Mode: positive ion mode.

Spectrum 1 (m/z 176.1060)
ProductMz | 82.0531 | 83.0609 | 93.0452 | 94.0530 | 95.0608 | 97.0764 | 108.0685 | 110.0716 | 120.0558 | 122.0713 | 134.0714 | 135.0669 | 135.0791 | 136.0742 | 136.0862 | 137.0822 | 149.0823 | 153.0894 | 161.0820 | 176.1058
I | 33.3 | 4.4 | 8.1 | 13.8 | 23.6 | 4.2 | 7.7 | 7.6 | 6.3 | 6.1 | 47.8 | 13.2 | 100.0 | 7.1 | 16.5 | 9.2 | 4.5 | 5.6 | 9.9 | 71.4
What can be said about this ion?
Low-mass fragments fit 161.0820 C8H9N4+, 137.0822 C6H9N4+, 135.0669 C6H7N4+, 134.0714 C7H8N3+, 122.0713 C6H8N3+, 120.0558 C6H6N3+, 110.0716 C5H8N3+. Retention 6.1 min.

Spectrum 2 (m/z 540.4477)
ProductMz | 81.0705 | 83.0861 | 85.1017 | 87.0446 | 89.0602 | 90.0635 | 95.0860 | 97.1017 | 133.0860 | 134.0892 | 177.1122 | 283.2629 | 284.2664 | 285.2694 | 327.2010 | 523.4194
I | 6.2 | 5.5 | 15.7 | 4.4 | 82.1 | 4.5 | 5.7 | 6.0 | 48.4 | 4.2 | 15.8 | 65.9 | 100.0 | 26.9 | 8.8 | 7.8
ion | C6H9+ | C6H11+ | C6H13+ | C4H7O2+ | - | - | C7H11+ | C7H13+ | - | - | - | C18H35O2+ | - | - | C14H31O8+ | C28H59O8+
Best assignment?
Ion C28H62NO8+, likely [M+NH4]+ of C28H58O8; structure open. This scan alone may not settle the call. Retention 5.8 min.
Chance of each structure for C28H58O8 [M+NH4]+: CCCCCCCCCCCCCCOCCOCCOCCOCCOCCOCCOCCO, p=0.24; something else, p=0.76

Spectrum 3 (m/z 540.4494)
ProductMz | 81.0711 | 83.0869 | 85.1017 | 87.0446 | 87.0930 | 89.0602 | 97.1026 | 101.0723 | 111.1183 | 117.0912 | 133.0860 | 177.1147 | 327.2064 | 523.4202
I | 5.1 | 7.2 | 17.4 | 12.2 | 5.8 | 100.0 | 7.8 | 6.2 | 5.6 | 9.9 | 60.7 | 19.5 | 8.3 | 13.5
ion | - | - | C6H13+ | C4H7O2+ | - | - | - | - | - | C6H13O2+ | - | - | - | C28H59O8+
Identity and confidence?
Tentatively CCCCCCCCCCCCCCOCCOCCOCCOCCOCCOCCOCCO or a related isomer (C28H58O8, [M+NH4]+). Class: Organooxygen compounds. Retention 6.1 min.
Chance of each structure for C28H58O8 [M+NH4]+: CCCCCCCCCCCCCCOCCOCCOCCOCCOCCOCCOCCO, p=0.50; something else, p=0.50

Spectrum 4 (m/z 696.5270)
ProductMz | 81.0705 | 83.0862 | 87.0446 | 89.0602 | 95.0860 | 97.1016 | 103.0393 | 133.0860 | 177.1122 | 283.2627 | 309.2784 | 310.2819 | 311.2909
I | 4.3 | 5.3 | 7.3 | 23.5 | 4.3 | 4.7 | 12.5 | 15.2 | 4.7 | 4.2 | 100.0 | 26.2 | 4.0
ion | C6H9+ | C6H11+ | C4H7O2+ | C4H9O2+ | C7H11+ | C7H13+ | C4H7O3+ | C6H13O3+ | C8H17O4+ | C18H35O2+ | C20H37O2+ | - | -
Best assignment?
Tentative composition C36H74NO11+. This scan alone may not settle the call. Retention 5.9 min.
Chance of each structure for C36H70O11 [M+NH4]+: CCCCCCCCCCCC(=O)OCCOCCOCCOCCOCCOCCOCCOCCOC(=O)CCCCCCC, p=0.32; CCCCCCCCCCCC(=O)OCCOCCOCCOCCOCCOCCOCCOCCOC(=O)C(CC)CCCC, p=0.07; something else, p=0.61

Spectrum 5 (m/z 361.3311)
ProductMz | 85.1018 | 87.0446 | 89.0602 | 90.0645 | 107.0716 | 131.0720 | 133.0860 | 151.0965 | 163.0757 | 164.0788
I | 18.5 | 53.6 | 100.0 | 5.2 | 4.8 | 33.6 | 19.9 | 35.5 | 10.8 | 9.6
ion | C6H13+ | C4H7O2+ | - | - | - | - | - | C6H15O4+ | - | -
What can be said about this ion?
Tentatively 2-[2-(2-pentadecoxyethoxy)ethoxy]ethanol, CCCCCCCCCCCCCCCOCCOCCOCCO or a related isomer (C21H44O4, [M+H]+). Retention 6.2 min.
Chance of each structure for C21H44O4 [M+H]+: 2-[2-(2-pentadecoxyethoxy)ethoxy]ethanol, CCCCCCCCCCCCCCCOCCOCCOCCO, p=0.54; something else, p=0.46

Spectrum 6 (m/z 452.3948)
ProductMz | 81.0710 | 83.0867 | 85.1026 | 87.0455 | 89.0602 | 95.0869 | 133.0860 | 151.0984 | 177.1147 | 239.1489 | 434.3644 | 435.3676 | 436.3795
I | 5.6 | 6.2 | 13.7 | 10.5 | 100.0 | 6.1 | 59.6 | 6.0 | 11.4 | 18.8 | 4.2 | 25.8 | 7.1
ion | - | - | - | - | - | - | - | - | - | C10H23O6+ | - | C24H51O6+ | -
What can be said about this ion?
Tentatively CCCCCCCCCCCCCCOCCOCCOCCOCCOCCO or a related isomer (C24H50O6, [M+NH4]+). Class: Organooxygen compounds. Retention 6.1 min.
Chance of each structure for C24H50O6 [M+NH4]+: CCCCCCCCCCCCCCOCCOCCOCCOCCOCCO, p=0.53; something else, p=0.47

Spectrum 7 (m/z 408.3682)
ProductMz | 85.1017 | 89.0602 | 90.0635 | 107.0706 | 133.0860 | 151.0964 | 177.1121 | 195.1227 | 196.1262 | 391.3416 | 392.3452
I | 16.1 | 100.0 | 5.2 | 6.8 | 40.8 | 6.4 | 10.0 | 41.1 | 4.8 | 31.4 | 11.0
ion | C6H13+ | - | - | C4H11O3+ | - | C6H15O4+ | - | C8H19O5+ | - | C22H47O5+ | -
Best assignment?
Tentatively 2-[2-[2-(2-tetradecoxyethoxy)ethoxy]ethoxy]ethanol, CCCCCCCCCCCCCCOCCOCCOCCOCCO or a related isomer (C22H46O5, [M+NH4]+). Class: Organooxygen compounds. Retention 5.8 min.
Chance of each structure for C22H46O5 [M+NH4]+: 2-[2-[2-(2-tetradecoxyethoxy)ethoxy]ethoxy]ethanol, CCCCCCCCCCCCCCOCCOCCOCCOCCO, p=0.69; something else, p=0.31

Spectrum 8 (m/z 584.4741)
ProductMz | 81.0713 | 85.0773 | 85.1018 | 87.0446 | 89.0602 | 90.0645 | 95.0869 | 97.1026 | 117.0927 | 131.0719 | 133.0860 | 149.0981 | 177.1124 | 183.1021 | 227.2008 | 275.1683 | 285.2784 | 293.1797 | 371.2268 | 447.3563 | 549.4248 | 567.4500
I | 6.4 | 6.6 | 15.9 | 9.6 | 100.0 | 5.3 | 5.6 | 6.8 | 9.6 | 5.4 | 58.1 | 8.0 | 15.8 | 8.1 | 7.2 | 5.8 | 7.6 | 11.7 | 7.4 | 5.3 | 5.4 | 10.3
ion | - | - | C6H13+ | C4H7O2+ | C4H9O2+ | - | - | - | - | - | C6H13O3+ | - | C8H17O4+ | C10H15O3+ | C14H27O2+ | - | C18H37O2+ | - | C16H35O9+ | - | - | -
What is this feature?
Ion C30H66NO9+, likely [M+NH4]+ of C30H62O9; structure open. Class: Organooxygen compounds. This scan alone may not settle the call. Retention 6.1 min.
Chance of each structure for C30H62O9 [M+NH4]+: CCCCCCCCCCCCCCOCCOCCOCCOCCOCCOCCOCCOCCO, p=0.42; something else, p=0.58

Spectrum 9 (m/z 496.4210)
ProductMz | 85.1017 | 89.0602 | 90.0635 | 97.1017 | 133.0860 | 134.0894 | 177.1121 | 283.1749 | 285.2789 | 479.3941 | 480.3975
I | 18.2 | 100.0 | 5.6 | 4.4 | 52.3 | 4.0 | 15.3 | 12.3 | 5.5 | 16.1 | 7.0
ion | C6H13+ | - | - | C7H13+ | - | - | - | C12H27O7+ | - | C26H55O7+ | -
Best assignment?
Tentatively 3,6,9,12,15,18-Hexaoxadotriacontan-1-ol, CCCCCCCCCCCCCCOCCOCCOCCOCCOCCOCCO or a related isomer (C26H54O7, [M+NH4]+). Class: Organooxygen compounds. Retention 6.0 min.
Chance of each structure for C26H54O7 [M+NH4]+: 3,6,9,12,15,18-Hexaoxadotriacontan-1-ol, CCCCCCCCCCCCCCOCCOCCOCCOCCOCCOCCO, p=0.59; something else, p=0.41

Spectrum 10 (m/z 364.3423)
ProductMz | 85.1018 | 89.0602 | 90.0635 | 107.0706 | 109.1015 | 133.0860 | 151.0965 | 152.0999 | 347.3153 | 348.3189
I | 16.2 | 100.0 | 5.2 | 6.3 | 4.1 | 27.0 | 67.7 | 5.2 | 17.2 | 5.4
ion | C6H13+ | - | - | C4H11O3+ | C8H13+ | - | C6H15O4+ | - | C20H43O4+ | -
Which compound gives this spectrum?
Tentatively 2-[2-(2-tetradecoxyethoxy)ethoxy]ethanol, CCCCCCCCCCCCCCOCCOCCOCCO or a related isomer (C20H42O4, [M+NH4]+). Class: Organooxygen compounds. Retention 5.9 min.
Chance of each structure for C20H42O4 [M+NH4]+: 2-[2-(2-tetradecoxyethoxy)ethoxy]ethanol, CCCCCCCCCCCCCCOCCOCCOCCO, p=0.61; something else, p=0.39

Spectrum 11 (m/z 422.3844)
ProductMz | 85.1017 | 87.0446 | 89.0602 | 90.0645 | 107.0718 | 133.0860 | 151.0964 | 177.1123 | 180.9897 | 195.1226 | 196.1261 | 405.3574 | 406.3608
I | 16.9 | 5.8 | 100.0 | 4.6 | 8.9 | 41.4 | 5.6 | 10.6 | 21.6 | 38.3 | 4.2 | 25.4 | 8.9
ion | C6H13+ | C4H7O2+ | - | - | - | - | C6H15O4+ | - | - | C8H19O5+ | - | C23H49O5+ | -
What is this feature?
Tentatively 2-[2-[2-(2-pentadecoxyethoxy)ethoxy]ethoxy]ethanol, CCCCCCCCCCCCCCCOCCOCCOCCOCCO or a related isomer (C23H48O5, [M+NH4]+). Class: Organooxygen compounds. Retention 6.2 min.
Chance of each structure for C23H48O5 [M+NH4]+: 2-[2-[2-(2-pentadecoxyethoxy)ethoxy]ethoxy]ethanol, CCCCCCCCCCCCCCCOCCOCCOCCOCCO, p=0.53; something else, p=0.47

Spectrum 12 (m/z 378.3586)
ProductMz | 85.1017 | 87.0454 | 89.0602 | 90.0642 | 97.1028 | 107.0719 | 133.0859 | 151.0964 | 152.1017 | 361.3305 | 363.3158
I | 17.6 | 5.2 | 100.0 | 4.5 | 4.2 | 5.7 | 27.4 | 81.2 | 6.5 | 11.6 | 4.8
ion | C6H13+ | - | - | - | - | - | - | C6H15O4+ | - | C21H45O4+ | -
What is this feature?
Tentatively 2-[2-(2-pentadecoxyethoxy)ethoxy]ethanol, CCCCCCCCCCCCCCCOCCOCCOCCO or a related isomer (C21H44O4, [M+NH4]+). Class: Organooxygen compounds. Retention 6.1 min.
Chance of each structure for C21H44O4 [M+NH4]+: 2-[2-(2-pentadecoxyethoxy)ethoxy]ethanol, CCCCCCCCCCCCCCCOCCOCCOCCO, p=0.66; something else, p=0.34

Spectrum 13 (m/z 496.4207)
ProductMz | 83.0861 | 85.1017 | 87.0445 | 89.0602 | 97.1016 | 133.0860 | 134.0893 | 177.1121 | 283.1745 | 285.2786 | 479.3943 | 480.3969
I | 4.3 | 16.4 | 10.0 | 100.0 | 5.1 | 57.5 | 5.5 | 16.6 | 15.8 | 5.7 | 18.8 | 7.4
ion | C6H11+ | C6H13+ | C4H7O2+ | - | C7H13+ | - | - | - | C12H27O7+ | - | C26H55O7+ | -
Identity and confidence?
Tentatively 3,6,9,12,15,18-Hexaoxadotriacontan-1-ol, CCCCCCCCCCCCCCOCCOCCOCCOCCOCCOCCO or a related isomer (C26H54O7, [M+NH4]+). Class: Organooxygen compounds. Retention 6.1 min.
Chance of each structure for C26H54O7 [M+NH4]+: 3,6,9,12,15,18-Hexaoxadotriacontan-1-ol, CCCCCCCCCCCCCCOCCOCCOCCOCCOCCOCCO, p=0.59; something else, p=0.41

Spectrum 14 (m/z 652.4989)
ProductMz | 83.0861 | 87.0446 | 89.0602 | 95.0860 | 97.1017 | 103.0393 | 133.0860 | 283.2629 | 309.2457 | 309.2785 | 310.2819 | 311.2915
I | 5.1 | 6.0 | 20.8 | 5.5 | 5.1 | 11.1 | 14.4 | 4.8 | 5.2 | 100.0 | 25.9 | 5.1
ion | C6H11+ | C4H7O2+ | - | C7H11+ | C7H13+ | C4H7O3+ | - | C18H35O2+ | - | C20H37O2+ | - | -
Best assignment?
Tentatively CCCCCCCCC=CCCCCCCCC(=O)OCCOCCOCCOCCOCCOCCOCCOCCO or a related isomer (C34H66O10, [M+NH4]+). Class: Fatty Acyls. Retention 5.9 min.
Chance of each structure for C34H66O10 [M+NH4]+: CCCCCCCCC=CCCCCCCCC(=O)OCCOCCOCCOCCOCCOCCOCCOCCO, p=0.57; something else, p=0.43

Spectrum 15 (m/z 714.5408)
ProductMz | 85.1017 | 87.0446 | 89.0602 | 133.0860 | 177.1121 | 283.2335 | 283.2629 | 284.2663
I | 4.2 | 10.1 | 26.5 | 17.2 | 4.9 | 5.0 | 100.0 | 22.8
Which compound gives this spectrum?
Low-mass fragments fit 133.0860 C6H13O3+, 89.0602 C4H9O2+, 87.0446 C4H7O2+. Commonly read as 133.0860 (polyethylene glycol unit), 89.0602 (polyethylene glycol unit), though other structures fit. Retention 5.9 min.

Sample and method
Listed for the study as a whole: Homo sapiens, environmental samples
Mass spectrometer: Orbitrap (Q-Exactive)
Preparation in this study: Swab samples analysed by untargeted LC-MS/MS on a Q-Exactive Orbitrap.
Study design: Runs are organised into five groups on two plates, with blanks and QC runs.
Material: swab
